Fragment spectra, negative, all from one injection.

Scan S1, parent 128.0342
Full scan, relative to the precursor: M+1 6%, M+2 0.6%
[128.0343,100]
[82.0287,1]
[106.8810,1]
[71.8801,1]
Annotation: Ion formula probably C5H6NO3-. A better scan would help confirm this. It comes off at 339 s. Energy setting: 30.

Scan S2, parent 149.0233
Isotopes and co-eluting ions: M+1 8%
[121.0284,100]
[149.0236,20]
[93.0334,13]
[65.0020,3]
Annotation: Ion formula probably C8H5O3-. Confidence 0.90. It comes off at 357 s. Energy setting: 30.
Annotated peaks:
149.0236 C8H5O3- precursor
121.0284 C7H5O2- loss of CO
93.0334 C6H5O- loss of C2O2

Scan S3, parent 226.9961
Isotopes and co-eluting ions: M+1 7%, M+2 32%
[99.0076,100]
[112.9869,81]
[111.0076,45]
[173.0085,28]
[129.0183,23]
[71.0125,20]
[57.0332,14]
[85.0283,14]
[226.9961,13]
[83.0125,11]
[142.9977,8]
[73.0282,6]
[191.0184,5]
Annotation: C6H8ClO7-; most likely C6H9ClO7 as [M-H]-. No structure assigned. Confidence 0.81. It comes off at 348 s. Energy setting: 30.
Annotated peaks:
226.9961 C6H8ClO7- precursor
191.0184 C6H7O7- loss of HCl
173.0085 C6H5O6- loss of H3ClO
142.9977 C5H3O5- loss of CH5ClO2
129.0183 C5H5O4- loss of CH3ClO3
112.9869 C4HO4- loss of C2H7ClO3
111.0076 C5H3O3- loss of CH5ClO4
99.0076 C4H3O3- loss of C2H5ClO4
85.0283 C4H5O2- loss of C2H3ClO5
83.0125 C4H3O2- loss of C2H5ClO5
73.0282 C3H5O2- loss of C3H3ClO5
71.0125 C3H3O2- loss of C3H5ClO5
57.0332 C3H5O- loss of C3H3ClO6
Ranked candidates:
0.08 O=C1OC(C(O)CO)C2(O)OC12O as [M+Cl]-
0.07 5-[(1S)-1,2-dihydroxyethyl]-4-hydroperoxyoxolane-2,3-dione, O=C1OC(C(O)CO)C(OO)C1=O as [M+Cl]-
0.06 5-[(1S)-1,2-dihydroxyethyl]-3,3-dihydroxyoxolane-2,4-dione, O=C1OC(C(O)CO)C(=O)C1(O)O as [M+Cl]-
0.04 O=C(O)C(O)C(O)C(Cl)C(O)C(=O)O as [M-H]- (in silico)
0.75 none of these

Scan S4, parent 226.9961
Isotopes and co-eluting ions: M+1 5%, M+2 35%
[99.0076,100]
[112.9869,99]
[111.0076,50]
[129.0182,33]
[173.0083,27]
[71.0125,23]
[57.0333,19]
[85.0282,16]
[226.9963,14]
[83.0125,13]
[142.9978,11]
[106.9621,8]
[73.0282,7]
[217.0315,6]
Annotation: C6H8ClO7-; most likely C6H9ClO7 as [M-H]-. No structure assigned. Confidence 0.81. It comes off at 345 s. Energy setting: 30.
Annotated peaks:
226.9963 C6H8ClO7- precursor
173.0083 C6H5O6- loss of H3ClO
142.9978 C5H3O5- loss of CH5ClO2
129.0182 C5H5O4- loss of CH3ClO3
112.9869 C4HO4- loss of C2H7ClO3
111.0076 C5H3O3- loss of CH5ClO4
99.0076 C4H3O3- loss of C2H5ClO4
85.0282 C4H5O2- loss of C2H3ClO5
83.0125 C4H3O2- loss of C2H5ClO5
73.0282 C3H5O2- loss of C3H3ClO5
71.0125 C3H3O2- loss of C3H5ClO5
57.0333 C3H5O- loss of C3H3ClO6
Ranked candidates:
0.08 O=C1OC(C(O)CO)C2(O)OC12O as [M+Cl]-
0.07 5-[(1S)-1,2-dihydroxyethyl]-4-hydroperoxyoxolane-2,3-dione, O=C1OC(C(O)CO)C(OO)C1=O as [M+Cl]-
0.06 5-[(1S)-1,2-dihydroxyethyl]-3,3-dihydroxyoxolane-2,4-dione, O=C1OC(C(O)CO)C(=O)C1(O)O as [M+Cl]-
0.04 O=C(O)C(O)C(O)C(Cl)C(O)C(=O)O as [M-H]- (in silico)
0.75 none of these

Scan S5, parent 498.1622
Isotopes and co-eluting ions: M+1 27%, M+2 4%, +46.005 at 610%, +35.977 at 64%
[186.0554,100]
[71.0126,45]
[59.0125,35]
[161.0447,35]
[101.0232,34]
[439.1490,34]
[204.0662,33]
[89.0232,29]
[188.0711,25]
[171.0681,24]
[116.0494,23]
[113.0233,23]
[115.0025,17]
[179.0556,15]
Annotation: C22H28NO12-; most likely C22H29NO12 as [M-H]-. No structure assigned. Confidence 0.82. It comes off at 341 s. Energy setting: 30.
Annotated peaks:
204.0662 C11H10NO3-
188.0711 C11H10NO2-
186.0554 C11H8NO2-
179.0556 C6H11O6-
171.0681 C11H9NO-•
161.0447 C6H9O5-
116.0494 C8H6N-
115.0025 C4H3O4-
113.0233 C5H5O3-
101.0232 C4H5O3-
89.0232 C3H5O3-
71.0126 C3H3O2-
59.0125 C2H3O2-
Ranked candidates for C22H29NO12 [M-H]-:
0.14 COn1cc(CC2(O)C(=O)OC(C(CO)OC3OC(CO)C(O)C(O)C3O)C2O)c2ccccc21
0.04 O=C1OC(C(OC2OC(CO)C(O)C(O)C2O)C(O)CO)C(O)C1(O)Cc1c[nH]c2ccccc12 (in silico)
0.82 none of these

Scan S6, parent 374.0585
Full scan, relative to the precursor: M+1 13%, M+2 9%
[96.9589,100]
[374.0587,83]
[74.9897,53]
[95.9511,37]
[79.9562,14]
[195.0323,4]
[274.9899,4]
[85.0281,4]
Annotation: Ranked ion formulas (unconfirmed): C11H20NO9S2- (score 0.70, explains 100%). If C11H20NO9S2-: main product ions: 195.0323 C6H11O5S-, 96.9589 HO4S-, 74.9897 C2H3OS-. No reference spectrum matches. It comes off at 357 s. Energy setting: 30.

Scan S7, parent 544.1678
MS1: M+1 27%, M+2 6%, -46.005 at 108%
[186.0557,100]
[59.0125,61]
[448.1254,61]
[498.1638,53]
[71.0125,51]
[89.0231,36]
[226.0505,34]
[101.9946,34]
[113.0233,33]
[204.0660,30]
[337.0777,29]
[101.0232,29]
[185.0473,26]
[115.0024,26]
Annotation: Ion formula probably C23H30NO14-. Confidence 0.56. It comes off at 351 s. Energy setting: 30.
Annotated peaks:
337.0777 C15H15NO8-•
226.0505 C13H8NO3-
204.0660 C11H10NO3-
186.0557 C11H8NO2-
185.0473 C11H7NO2-•
115.0024 C4H3O4-
113.0233 C5H5O3-
101.0232 C4H5O3-
89.0231 C3H5O3-
71.0125 C3H3O2-
59.0125 C2H3O2-

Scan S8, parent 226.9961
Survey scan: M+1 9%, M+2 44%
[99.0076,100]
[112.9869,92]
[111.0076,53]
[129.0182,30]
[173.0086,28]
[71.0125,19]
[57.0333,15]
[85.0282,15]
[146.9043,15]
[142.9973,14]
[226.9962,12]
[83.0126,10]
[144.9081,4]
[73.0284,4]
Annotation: C6H8ClO7-; most likely C6H9ClO7 as [M-H]-. No structure assigned. Confidence 0.81. It comes off at 362 s. Energy setting: 30.
Annotated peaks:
226.9962 C6H8ClO7- precursor
173.0086 C6H5O6- loss of H3ClO
142.9973 C5H3O5- loss of CH5ClO2
129.0182 C5H5O4- loss of CH3ClO3
112.9869 C4HO4- loss of C2H7ClO3
111.0076 C5H3O3- loss of CH5ClO4
99.0076 C4H3O3- loss of C2H5ClO4
85.0282 C4H5O2- loss of C2H3ClO5
83.0126 C4H3O2- loss of C2H5ClO5
71.0125 C3H3O2- loss of C3H5ClO5
57.0333 C3H5O- loss of C3H3ClO6
Ranked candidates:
0.08 O=C1OC(C(O)CO)C2(O)OC12O as [M+Cl]-
0.07 5-[(1S)-1,2-dihydroxyethyl]-4-hydroperoxyoxolane-2,3-dione, O=C1OC(C(O)CO)C(OO)C1=O as [M+Cl]-
0.06 5-[(1S)-1,2-dihydroxyethyl]-3,3-dihydroxyoxolane-2,4-dione, O=C1OC(C(O)CO)C(=O)C1(O)O as [M+Cl]-
0.04 O=C(O)C(O)C(O)C(Cl)C(O)C(=O)O as [M-H]- (in silico)
0.75 none of these

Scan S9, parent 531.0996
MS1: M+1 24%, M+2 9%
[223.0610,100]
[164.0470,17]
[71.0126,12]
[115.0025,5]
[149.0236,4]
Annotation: Low-mass fragments fit 115.0025 C4H3O4-, 71.0126 C3H3O2-. Ranked ion formulas (unconfirmed): C22H27O11S2- (score 0.25, explains 100%). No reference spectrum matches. It comes off at 355 s. Energy setting: 30.

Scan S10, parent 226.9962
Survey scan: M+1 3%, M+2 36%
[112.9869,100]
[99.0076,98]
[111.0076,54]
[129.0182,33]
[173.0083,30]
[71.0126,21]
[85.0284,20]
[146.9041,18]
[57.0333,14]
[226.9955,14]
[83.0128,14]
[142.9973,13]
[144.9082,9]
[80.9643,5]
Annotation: C6H8ClO7-; most likely C6H9ClO7 as [M-H]-. No structure assigned. Confidence 0.81. It comes off at 358 s. Energy setting: 30.
Annotated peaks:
226.9955 C6H8ClO7- precursor
173.0083 C6H5O6- loss of H3ClO
142.9973 C5H3O5- loss of CH5ClO2
129.0182 C5H5O4- loss of CH3ClO3
112.9869 C4HO4- loss of C2H7ClO3
111.0076 C5H3O3- loss of CH5ClO4
99.0076 C4H3O3- loss of C2H5ClO4
85.0284 C4H5O2- loss of C2H3ClO5
83.0128 C4H3O2- loss of C2H5ClO5
71.0126 C3H3O2- loss of C3H5ClO5
57.0333 C3H5O- loss of C3H3ClO6
Ranked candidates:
0.08 O=C1OC(C(O)CO)C2(O)OC12O as [M+Cl]-
0.07 5-[(1S)-1,2-dihydroxyethyl]-4-hydroperoxyoxolane-2,3-dione, O=C1OC(C(O)CO)C(OO)C1=O as [M+Cl]-
0.06 5-[(1S)-1,2-dihydroxyethyl]-3,3-dihydroxyoxolane-2,4-dione, O=C1OC(C(O)CO)C(=O)C1(O)O as [M+Cl]-
0.04 O=C(O)C(O)C(O)C(Cl)C(O)C(=O)O as [M-H]- (in silico)
0.75 none of these

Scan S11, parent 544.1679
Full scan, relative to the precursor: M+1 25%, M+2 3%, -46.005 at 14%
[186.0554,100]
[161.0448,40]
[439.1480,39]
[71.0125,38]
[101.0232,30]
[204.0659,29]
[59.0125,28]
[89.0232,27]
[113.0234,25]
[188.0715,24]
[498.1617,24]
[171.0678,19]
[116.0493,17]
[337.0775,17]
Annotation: Ion formula probably C23H30NO14-. Confidence 0.56. It comes off at 337 s. Energy setting: 30.
Annotated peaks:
337.0775 C15H15NO8-•
204.0659 C11H10NO3-
186.0554 C11H8NO2-
171.0678 C11H9NO-•
161.0448 C6H9O5-
116.0493 C8H6N-
113.0234 C5H5O3-
101.0232 C4H5O3-
89.0232 C3H5O3-
71.0125 C3H3O2-
59.0125 C2H3O2-

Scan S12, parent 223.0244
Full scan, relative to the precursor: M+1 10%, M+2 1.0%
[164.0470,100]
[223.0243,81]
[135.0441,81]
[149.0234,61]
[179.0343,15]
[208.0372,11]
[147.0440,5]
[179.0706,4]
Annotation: C10H7O6-; most likely C10H8O6 as [M-H]-. No structure assigned. Confidence 0.96. It comes off at 349 s. Energy setting: 30.
Annotated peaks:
223.0243 C10H7O6- precursor
179.0343 C9H7O4- loss of CO2
149.0234 C8H5O3- loss of C2H2O3
135.0441 C8H7O2- loss of C2O4

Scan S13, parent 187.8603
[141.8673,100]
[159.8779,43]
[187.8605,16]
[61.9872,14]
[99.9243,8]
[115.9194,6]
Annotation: Reads as inorganic or metal-containing ion. Confidence 0.80. It comes off at 344 s. Energy setting: 30.

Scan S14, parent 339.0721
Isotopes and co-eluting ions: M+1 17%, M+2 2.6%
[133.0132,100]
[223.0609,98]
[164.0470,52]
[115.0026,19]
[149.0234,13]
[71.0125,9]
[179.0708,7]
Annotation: Likely Sinapoyl malate, COc1cc(C=CC(=O)OC(CC(=O)O)C(=O)O)cc(OC)c1O (C15H16O9, [M-H]-). Confidence 0.85. It comes off at 340 s. Energy setting: 30.
Annotated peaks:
179.0708 C10H11O3- from *C=Cc1cc(OC)c(O)c(OC)c1
164.0470 C9H8O3-•
149.0234 C8H5O3- loss of C7H10O6
133.0132 C4H5O5- from *OC(CC(=O)O)C(=O)O
115.0026 C4H3O4- from *C(CC(=O)O)C(=O)O
71.0125 C3H3O2-
Ranked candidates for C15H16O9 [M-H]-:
0.85 Sinapoyl malate, COc1cc(C=CC(=O)OC(CC(=O)O)C(=O)O)cc(OC)c1O
0.15 none of these

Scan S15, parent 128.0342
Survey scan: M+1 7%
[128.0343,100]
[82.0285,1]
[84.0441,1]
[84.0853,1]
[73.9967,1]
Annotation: Ion formula probably C5H6NO3-. A better scan would help confirm this. Confidence 0.87. It comes off at 347 s. Energy setting: 30.
Annotated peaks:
128.0343 C5H6NO3- precursor
84.0441 C4H6NO- loss of CO2
82.0285 C4H4NO- loss of CH2O2

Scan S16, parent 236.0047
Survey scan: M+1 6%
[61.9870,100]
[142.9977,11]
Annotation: Ranked ion formulas (unconfirmed): C6H6NO9- (score 0.73, explains 84%); C7H10NO4S2- (score 0.27, explains 84%). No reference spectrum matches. It comes off at 357 s. Energy setting: 30.

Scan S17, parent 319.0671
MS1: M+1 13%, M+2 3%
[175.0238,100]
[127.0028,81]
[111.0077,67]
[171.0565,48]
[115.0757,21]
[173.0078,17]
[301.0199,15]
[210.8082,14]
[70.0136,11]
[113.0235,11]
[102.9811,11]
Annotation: Neutral losses: C6H10O4 to 173.0078. Low-mass fragments fit 127.0028 C5H3O4-, 113.0235 C5H5O3-, 111.0077 C5H3O3-. No formula scored well. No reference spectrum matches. It comes off at 337 s. Energy setting: 30.

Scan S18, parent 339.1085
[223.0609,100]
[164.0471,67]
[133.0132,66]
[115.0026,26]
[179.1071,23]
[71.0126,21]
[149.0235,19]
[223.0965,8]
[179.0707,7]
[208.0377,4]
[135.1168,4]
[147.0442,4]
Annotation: C16H19O8-; most likely C16H20O8 as [M-H]-. No structure assigned. Confidence 0.85. The spectrum may be mixed. It comes off at 354 s. Energy setting: 30.
Annotated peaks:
223.0965 C12H15O4- loss of C4H4O4
179.1071 C11H15O2- loss of C5H4O6
179.0707 C10H11O3- loss of C6H8O5
164.0471 C9H8O3-•
149.0235 C8H5O3- loss of C8H14O5
133.0132 C4H5O5-
115.0026 C4H3O4-
71.0126 C3H3O2-

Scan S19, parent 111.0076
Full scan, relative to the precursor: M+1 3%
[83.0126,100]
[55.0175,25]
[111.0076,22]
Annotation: C5H3O3-; most likely C5H4O3 as [M-H]-. No structure assigned. Confidence 0.87. It comes off at 333 s. Energy setting: 30.
Annotated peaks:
111.0076 C5H3O3- precursor
83.0126 C4H3O2- loss of CO
55.0175 C3H3O- loss of C2O2
Ranked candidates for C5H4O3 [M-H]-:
0.19 3-hydroxy-2H-pyran-2-one, O=c1occcc1O
0.07 3-Hydroxy-4H-pyran-4-one, O=c1ccocc1O
0.06 4-hydroxyfuran-3-carbaldehyde, O=Cc1cocc1O
0.04 5-hydroxyfuran-2-carbaldehyde, O=Cc1ccc(O)o1
0.03 5-oxo-2H-furan-3-carbaldehyde, O=CC1=CC(=O)OC1
0.61 none of these

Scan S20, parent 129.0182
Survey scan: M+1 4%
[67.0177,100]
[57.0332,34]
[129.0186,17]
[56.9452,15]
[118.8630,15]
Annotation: Ion formula C5H5O4-; adduct and structure open. A better scan would help confirm this. Confidence 0.93. It comes off at 359 s. Energy setting: 30.
Annotated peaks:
129.0186 C5H5O4- precursor
67.0177 C4H3O- loss of CH2O3
57.0332 C3H5O- loss of C2O3

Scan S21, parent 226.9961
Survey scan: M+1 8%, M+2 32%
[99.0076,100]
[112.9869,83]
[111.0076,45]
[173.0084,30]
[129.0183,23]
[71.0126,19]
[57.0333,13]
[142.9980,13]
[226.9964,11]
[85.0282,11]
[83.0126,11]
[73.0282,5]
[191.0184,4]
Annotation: C6H8ClO7-; most likely C6H9ClO7 as [M-H]-. No structure assigned. Confidence 0.81. It comes off at 342 s. Energy setting: 30.
Annotated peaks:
226.9964 C6H8ClO7- precursor
191.0184 C6H7O7- loss of HCl
173.0084 C6H5O6- loss of H3ClO
142.9980 C5H3O5- loss of CH5ClO2
129.0183 C5H5O4- loss of CH3ClO3
112.9869 C4HO4- loss of C2H7ClO3
111.0076 C5H3O3- loss of CH5ClO4
99.0076 C4H3O3- loss of C2H5ClO4
85.0282 C4H5O2- loss of C2H3ClO5
83.0126 C4H3O2- loss of C2H5ClO5
73.0282 C3H5O2- loss of C3H3ClO5
71.0126 C3H3O2- loss of C3H5ClO5
57.0333 C3H5O- loss of C3H3ClO6
Ranked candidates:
0.08 O=C1OC(C(O)CO)C2(O)OC12O as [M+Cl]-
0.07 5-[(1S)-1,2-dihydroxyethyl]-4-hydroperoxyoxolane-2,3-dione, O=C1OC(C(O)CO)C(OO)C1=O as [M+Cl]-
0.06 5-[(1S)-1,2-dihydroxyethyl]-3,3-dihydroxyoxolane-2,4-dione, O=C1OC(C(O)CO)C(=O)C1(O)O as [M+Cl]-
0.04 O=C(O)C(O)C(O)C(Cl)C(O)C(=O)O as [M-H]- (in silico)
0.75 none of these

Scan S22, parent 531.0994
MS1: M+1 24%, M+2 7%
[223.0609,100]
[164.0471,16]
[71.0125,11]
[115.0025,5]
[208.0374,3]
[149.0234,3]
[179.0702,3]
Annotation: Low-mass fragments fit 71.0125 C3H3O2-. Ranked ion formulas (unconfirmed): C22H27O11S2- (score 0.26, explains 100%). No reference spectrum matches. It comes off at 362 s. Energy setting: 30.

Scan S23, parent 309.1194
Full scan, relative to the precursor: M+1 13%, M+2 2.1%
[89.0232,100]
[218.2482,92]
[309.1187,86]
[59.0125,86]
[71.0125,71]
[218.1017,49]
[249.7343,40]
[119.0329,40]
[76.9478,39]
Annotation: C12H21O9-; most likely C12H22O9 as [M-H]-. No structure assigned. Confidence 0.71. It comes off at 337 s. Energy setting: 30.
Annotated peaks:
309.1187 C12H21O9- precursor
119.0329 C4H7O4- loss of C8H14O5
89.0232 C3H5O3-
71.0125 C3H3O2-
59.0125 C2H3O2-
Ranked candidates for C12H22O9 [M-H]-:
0.12 CC1OC(OC2C(O)C(O)OC(CO)C2O)C(O)CC1O
0.07 CC1OC(OC2CC(O)OC(CO)C2O)C(O)C(O)C1O
0.07 CC1OCC(OC2OC(CO)C(O)C(O)C2O)C(O)C1O
0.06 OCC1OC(CC2OC(CO)C(O)C(O)C2O)C(O)C1O
0.68 none of these

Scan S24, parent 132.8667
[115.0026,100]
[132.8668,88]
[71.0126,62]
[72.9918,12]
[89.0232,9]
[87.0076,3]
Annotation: No formula scored well. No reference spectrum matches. The spectrum may be mixed. It comes off at 336 s. Energy setting: 30.

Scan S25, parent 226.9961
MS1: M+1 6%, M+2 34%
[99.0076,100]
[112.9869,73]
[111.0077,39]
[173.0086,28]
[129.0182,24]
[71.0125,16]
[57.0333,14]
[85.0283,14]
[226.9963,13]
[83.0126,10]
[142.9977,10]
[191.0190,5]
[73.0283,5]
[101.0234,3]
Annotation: C6H8ClO7-; most likely C6H9ClO7 as [M-H]-. No structure assigned. Confidence 0.81. It comes off at 335 s. Energy setting: 30.
Annotated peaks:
226.9963 C6H8ClO7- precursor
191.0190 C6H7O7- loss of HCl
173.0086 C6H5O6- loss of H3ClO
142.9977 C5H3O5- loss of CH5ClO2
129.0182 C5H5O4- loss of CH3ClO3
112.9869 C4HO4- loss of C2H7ClO3
111.0077 C5H3O3- loss of CH5ClO4
99.0076 C4H3O3- loss of C2H5ClO4
85.0283 C4H5O2- loss of C2H3ClO5
83.0126 C4H3O2- loss of C2H5ClO5
73.0283 C3H5O2- loss of C3H3ClO5
71.0125 C3H3O2- loss of C3H5ClO5
57.0333 C3H5O- loss of C3H3ClO6
Ranked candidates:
0.08 O=C1OC(C(O)CO)C2(O)OC12O as [M+Cl]-
0.07 5-[(1S)-1,2-dihydroxyethyl]-4-hydroperoxyoxolane-2,3-dione, O=C1OC(C(O)CO)C(OO)C1=O as [M+Cl]-
0.06 5-[(1S)-1,2-dihydroxyethyl]-3,3-dihydroxyoxolane-2,4-dione, O=C1OC(C(O)CO)C(=O)C1(O)O as [M+Cl]-
0.04 O=C(O)C(O)C(O)C(Cl)C(O)C(=O)O as [M-H]- (in silico)
0.75 none of these

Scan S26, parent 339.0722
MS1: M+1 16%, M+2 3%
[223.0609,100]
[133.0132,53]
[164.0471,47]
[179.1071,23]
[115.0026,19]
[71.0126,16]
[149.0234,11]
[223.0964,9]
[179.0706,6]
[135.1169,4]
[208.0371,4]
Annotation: Likely Sinapoyl malate, COc1cc(C=CC(=O)OC(CC(=O)O)C(=O)O)cc(OC)c1O (C15H16O9, [M-H]-). Class: Cinnamic acids and derivatives. Confidence 0.86. It comes off at 354 s. Energy setting: 30.
Annotated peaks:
223.0964 C12H15O4- loss of C3O5
179.0706 C10H11O3- from *C=Cc1cc(OC)c(O)c(OC)c1
164.0471 C9H8O3-•
149.0234 C8H5O3- loss of C7H10O6
133.0132 C4H5O5- from *OC(CC(=O)O)C(=O)O
115.0026 C4H3O4- from *C(CC(=O)O)C(=O)O
71.0126 C3H3O2-
Ranked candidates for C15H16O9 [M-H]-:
0.86 Sinapoyl malate, COc1cc(C=CC(=O)OC(CC(=O)O)C(=O)O)cc(OC)c1O
0.14 none of these

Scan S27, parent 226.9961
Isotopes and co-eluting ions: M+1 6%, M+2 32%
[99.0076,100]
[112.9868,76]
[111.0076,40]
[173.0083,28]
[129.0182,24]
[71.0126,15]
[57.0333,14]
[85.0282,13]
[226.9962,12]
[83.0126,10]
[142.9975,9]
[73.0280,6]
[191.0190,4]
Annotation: C6H8ClO7-; most likely C6H9ClO7 as [M-H]-. No structure assigned. Confidence 0.81. It comes off at 355 s. Energy setting: 30.
Annotated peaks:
226.9962 C6H8ClO7- precursor
191.0190 C6H7O7- loss of HCl
173.0083 C6H5O6- loss of H3ClO
142.9975 C5H3O5- loss of CH5ClO2
129.0182 C5H5O4- loss of CH3ClO3
112.9868 C4HO4- loss of C2H7ClO3
111.0076 C5H3O3- loss of CH5ClO4
99.0076 C4H3O3- loss of C2H5ClO4
85.0282 C4H5O2- loss of C2H3ClO5
83.0126 C4H3O2- loss of C2H5ClO5
73.0280 C3H5O2- loss of C3H3ClO5
71.0126 C3H3O2- loss of C3H5ClO5
57.0333 C3H5O- loss of C3H3ClO6
Ranked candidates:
0.08 O=C1OC(C(O)CO)C2(O)OC12O as [M+Cl]-
0.07 5-[(1S)-1,2-dihydroxyethyl]-4-hydroperoxyoxolane-2,3-dione, O=C1OC(C(O)CO)C(OO)C1=O as [M+Cl]-
0.06 5-[(1S)-1,2-dihydroxyethyl]-3,3-dihydroxyoxolane-2,4-dione, O=C1OC(C(O)CO)C(=O)C1(O)O as [M+Cl]-
0.04 O=C(O)C(O)C(O)C(Cl)C(O)C(=O)O as [M-H]- (in silico)
0.75 none of these

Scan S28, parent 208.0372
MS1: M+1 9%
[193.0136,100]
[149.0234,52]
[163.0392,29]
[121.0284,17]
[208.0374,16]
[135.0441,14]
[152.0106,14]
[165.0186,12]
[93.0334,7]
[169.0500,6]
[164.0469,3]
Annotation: Ranked ion formulas (unconfirmed): C6H11NO5P- (score 0.25, explains 93%). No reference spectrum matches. It comes off at 362 s. Energy setting: 30.

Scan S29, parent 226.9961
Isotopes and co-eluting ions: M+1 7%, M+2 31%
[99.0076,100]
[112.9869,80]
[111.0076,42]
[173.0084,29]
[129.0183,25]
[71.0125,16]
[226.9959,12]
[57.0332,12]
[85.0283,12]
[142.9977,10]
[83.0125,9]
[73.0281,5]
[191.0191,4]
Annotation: C6H8ClO7-; most likely C6H9ClO7 as [M-H]-. No structure assigned. Confidence 0.81. It comes off at 339 s. Energy setting: 30.
Annotated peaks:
226.9959 C6H8ClO7- precursor
191.0191 C6H7O7- loss of HCl
173.0084 C6H5O6- loss of H3ClO
142.9977 C5H3O5- loss of CH5ClO2
129.0183 C5H5O4- loss of CH3ClO3
112.9869 C4HO4- loss of C2H7ClO3
111.0076 C5H3O3- loss of CH5ClO4
99.0076 C4H3O3- loss of C2H5ClO4
85.0283 C4H5O2- loss of C2H3ClO5
83.0125 C4H3O2- loss of C2H5ClO5
73.0281 C3H5O2- loss of C3H3ClO5
71.0125 C3H3O2- loss of C3H5ClO5
57.0332 C3H5O- loss of C3H3ClO6
Ranked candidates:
0.08 O=C1OC(C(O)CO)C2(O)OC12O as [M+Cl]-
0.07 5-[(1S)-1,2-dihydroxyethyl]-4-hydroperoxyoxolane-2,3-dione, O=C1OC(C(O)CO)C(OO)C1=O as [M+Cl]-
0.06 5-[(1S)-1,2-dihydroxyethyl]-3,3-dihydroxyoxolane-2,4-dione, O=C1OC(C(O)CO)C(=O)C1(O)O as [M+Cl]-
0.04 O=C(O)C(O)C(O)C(Cl)C(O)C(=O)O as [M-H]- (in silico)
0.75 none of these

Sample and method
Organism: Arabidopsis thaliana
Acquired on: Thermo Q Exactive HF hybrid Orbitrap
Method: HILIC amide, negative mode
Material: plant tissue
Project: Arabidopsis Nit1 knockout metabolomics
Repository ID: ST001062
